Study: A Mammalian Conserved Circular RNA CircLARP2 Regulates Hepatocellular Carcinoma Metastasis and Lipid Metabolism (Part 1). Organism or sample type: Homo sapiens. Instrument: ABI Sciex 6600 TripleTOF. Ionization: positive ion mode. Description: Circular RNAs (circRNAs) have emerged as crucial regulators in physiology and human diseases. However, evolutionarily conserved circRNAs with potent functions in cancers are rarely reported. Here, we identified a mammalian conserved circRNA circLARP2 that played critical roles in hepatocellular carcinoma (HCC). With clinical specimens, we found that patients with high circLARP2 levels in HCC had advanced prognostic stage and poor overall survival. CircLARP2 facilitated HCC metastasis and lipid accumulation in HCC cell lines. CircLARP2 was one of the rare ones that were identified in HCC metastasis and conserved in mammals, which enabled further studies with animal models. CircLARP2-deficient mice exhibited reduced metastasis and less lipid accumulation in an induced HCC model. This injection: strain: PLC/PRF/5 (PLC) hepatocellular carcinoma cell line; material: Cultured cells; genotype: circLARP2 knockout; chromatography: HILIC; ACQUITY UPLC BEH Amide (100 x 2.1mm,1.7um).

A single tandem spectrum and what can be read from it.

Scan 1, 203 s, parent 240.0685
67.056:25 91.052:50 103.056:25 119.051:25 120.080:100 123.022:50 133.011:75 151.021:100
Formula candidates: C11H14NO3S+ 0.86. If right, neutral C11H13NO3S, [M+H]+. Under C11H14NO3S+: fragment formulas: 151.021 C8H7OS+, 133.011 C8H5S+, 120.080 C8H10N+, 103.056 C5H11S+. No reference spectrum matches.
